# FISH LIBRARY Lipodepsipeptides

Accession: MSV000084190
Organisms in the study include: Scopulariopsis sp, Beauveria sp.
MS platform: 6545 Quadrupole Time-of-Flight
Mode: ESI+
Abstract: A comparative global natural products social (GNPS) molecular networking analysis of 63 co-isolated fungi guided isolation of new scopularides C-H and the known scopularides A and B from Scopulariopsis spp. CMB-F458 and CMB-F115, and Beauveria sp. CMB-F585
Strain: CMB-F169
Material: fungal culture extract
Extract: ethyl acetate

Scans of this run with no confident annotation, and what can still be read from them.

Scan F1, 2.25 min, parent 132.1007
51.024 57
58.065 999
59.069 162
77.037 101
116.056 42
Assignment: Tentatively Beta-alanine betaine, C[N+](C)(C)CCC(=O)[O-] or a related isomer (C6H13NO2, [M+H]+). Class: Organonitrogen compounds.
Chance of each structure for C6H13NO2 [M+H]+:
- Beta-alanine betaine, C[N+](C)(C)CCC(=O)[O-] 51%
- none of these 49%

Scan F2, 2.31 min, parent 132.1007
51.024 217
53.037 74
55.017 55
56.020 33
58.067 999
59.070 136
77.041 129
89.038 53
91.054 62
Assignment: Likely formula C6H13NO2 ([M+H]+, ion C6H14NO2+).

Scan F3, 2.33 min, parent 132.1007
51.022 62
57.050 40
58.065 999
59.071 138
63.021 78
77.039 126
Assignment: Main product ions: 63.021 C5H3+, 58.065 C3H8N+. Likely formula C6H13NO2 ([M+H]+, ion C6H14NO2+).
Chance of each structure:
- Alanine betaine, CC(C(=O)[O-])[N+](C)(C)C as [M+H]+ 32%
- (2-methoxy-2-oxoethyl)-trimethylazanium, COC(=O)C[N+](C)(C)C as [M]+ 7%
- Beta-alanine betaine, C[N+](C)(C)CCC(=O)[O-] as [M+H]+ 4%
- (3-hydroxy-2-oxopropyl)-trimethylazanium, C[N+](C)(C)CC(=O)CO as [M]+ 4%
- none of these 53%

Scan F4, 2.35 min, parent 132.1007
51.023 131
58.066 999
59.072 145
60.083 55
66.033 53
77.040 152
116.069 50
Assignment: Likely formula C6H13NO2 ([M+H]+, ion C6H14NO2+).
Chance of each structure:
- Alanine betaine, CC(C(=O)[O-])[N+](C)(C)C as [M+H]+ 33%
- (2-methoxy-2-oxoethyl)-trimethylazanium, COC(=O)C[N+](C)(C)C as [M]+ 7%
- Beta-alanine betaine, C[N+](C)(C)CCC(=O)[O-] as [M+H]+ 4%
- (3-hydroxy-2-oxopropyl)-trimethylazanium, C[N+](C)(C)CC(=O)CO as [M]+ 4%
- none of these 52%

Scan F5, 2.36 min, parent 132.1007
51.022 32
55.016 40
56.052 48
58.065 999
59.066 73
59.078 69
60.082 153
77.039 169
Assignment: Likely formula C6H13NO2 ([M+H]+, ion C6H14NO2+).
Chance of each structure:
- Alanine betaine, CC(C(=O)[O-])[N+](C)(C)C as [M+H]+ 32%
- (2-methoxy-2-oxoethyl)-trimethylazanium, COC(=O)C[N+](C)(C)C as [M]+ 7%
- Beta-alanine betaine, C[N+](C)(C)CCC(=O)[O-] as [M+H]+ 4%
- (3-hydroxy-2-oxopropyl)-trimethylazanium, C[N+](C)(C)CC(=O)CO as [M]+ 4%
- none of these 53%

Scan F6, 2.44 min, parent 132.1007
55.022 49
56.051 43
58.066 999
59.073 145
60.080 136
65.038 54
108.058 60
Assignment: Peaks explained: 65.038 C5H5+, 60.080 C3H10N+, 58.066 C3H8N+. Tentatively Beta-alanine betaine, C[N+](C)(C)CCC(=O)[O-] or a related isomer (C6H13NO2, [M+H]+). Class: Organonitrogen compounds.
Chance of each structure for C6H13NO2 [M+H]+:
- Beta-alanine betaine, C[N+](C)(C)CCC(=O)[O-] 53%
- none of these 47%

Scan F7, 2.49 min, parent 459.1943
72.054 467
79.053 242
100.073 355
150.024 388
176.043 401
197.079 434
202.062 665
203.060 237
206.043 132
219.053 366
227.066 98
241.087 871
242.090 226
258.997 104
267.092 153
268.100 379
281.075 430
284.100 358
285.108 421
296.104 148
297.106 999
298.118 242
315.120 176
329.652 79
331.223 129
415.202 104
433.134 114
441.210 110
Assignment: Mass differences fit CO2 to 415.202.

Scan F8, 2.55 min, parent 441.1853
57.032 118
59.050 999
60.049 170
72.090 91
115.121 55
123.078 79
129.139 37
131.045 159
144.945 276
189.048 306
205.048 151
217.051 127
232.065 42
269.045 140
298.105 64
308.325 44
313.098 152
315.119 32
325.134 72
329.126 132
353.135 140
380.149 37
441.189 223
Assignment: Fragments with one fitting formula: 115.121 C6H15N2+, 59.050 C3H7O+, 57.032 C3H5O+.

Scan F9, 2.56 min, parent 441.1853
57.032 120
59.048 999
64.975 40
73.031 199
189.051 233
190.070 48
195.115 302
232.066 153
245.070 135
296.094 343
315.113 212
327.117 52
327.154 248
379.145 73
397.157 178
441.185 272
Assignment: Fragments with one fitting formula: 59.048 C3H7O+, 57.032 C3H5O+.

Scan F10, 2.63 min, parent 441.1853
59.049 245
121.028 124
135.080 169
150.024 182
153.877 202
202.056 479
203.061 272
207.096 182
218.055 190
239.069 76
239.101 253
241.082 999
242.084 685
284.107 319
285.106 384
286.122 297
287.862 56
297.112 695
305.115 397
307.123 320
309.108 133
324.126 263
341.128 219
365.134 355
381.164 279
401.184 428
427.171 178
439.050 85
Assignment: Mass differences fit C2H4O2 to 381.164. Fragments with one fitting formula: 59.049 C3H7O+.

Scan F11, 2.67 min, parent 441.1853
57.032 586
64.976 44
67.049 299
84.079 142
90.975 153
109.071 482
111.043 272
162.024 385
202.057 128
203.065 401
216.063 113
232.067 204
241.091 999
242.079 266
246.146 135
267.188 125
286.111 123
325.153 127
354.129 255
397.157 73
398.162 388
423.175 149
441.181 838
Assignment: Mass differences fit H2O to 423.175. Fragments with one fitting formula: 84.079 C5H10N+, 57.032 C3H5O+.

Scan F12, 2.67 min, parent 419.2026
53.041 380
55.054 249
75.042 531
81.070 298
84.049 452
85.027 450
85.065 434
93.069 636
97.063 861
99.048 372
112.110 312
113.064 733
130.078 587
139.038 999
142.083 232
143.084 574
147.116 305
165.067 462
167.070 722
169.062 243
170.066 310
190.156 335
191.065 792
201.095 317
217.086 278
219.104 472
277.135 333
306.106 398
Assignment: Fragments with one fitting formula: 112.110 C7H14N+, 75.042 C3H7O2+, 55.054 C4H7+.

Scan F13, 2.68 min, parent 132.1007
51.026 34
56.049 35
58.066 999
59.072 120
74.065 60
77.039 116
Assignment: Likely formula C6H13NO2 ([M+H]+, ion C6H14NO2+).
Chance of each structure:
- Alanine betaine, CC(C(=O)[O-])[N+](C)(C)C as [M+H]+ 33%
- (2-methoxy-2-oxoethyl)-trimethylazanium, COC(=O)C[N+](C)(C)C as [M]+ 7%
- Beta-alanine betaine, C[N+](C)(C)CCC(=O)[O-] as [M+H]+ 4%
- (3-hydroxy-2-oxopropyl)-trimethylazanium, C[N+](C)(C)CC(=O)CO as [M]+ 4%
- none of these 52%

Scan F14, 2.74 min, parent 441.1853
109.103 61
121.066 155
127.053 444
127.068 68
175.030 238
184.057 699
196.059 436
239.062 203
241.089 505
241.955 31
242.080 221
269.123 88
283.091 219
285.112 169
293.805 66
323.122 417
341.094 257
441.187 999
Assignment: No annotation.

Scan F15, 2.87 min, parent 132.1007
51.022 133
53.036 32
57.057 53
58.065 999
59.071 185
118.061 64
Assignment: Likely formula C6H13NO2 ([M+H]+, ion C6H14NO2+).
Chance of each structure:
- Alanine betaine, CC(C(=O)[O-])[N+](C)(C)C as [M+H]+ 32%
- (2-methoxy-2-oxoethyl)-trimethylazanium, COC(=O)C[N+](C)(C)C as [M]+ 7%
- Beta-alanine betaine, C[N+](C)(C)CCC(=O)[O-] as [M+H]+ 4%
- (3-hydroxy-2-oxopropyl)-trimethylazanium, C[N+](C)(C)CC(=O)CO as [M]+ 4%
- none of these 53%
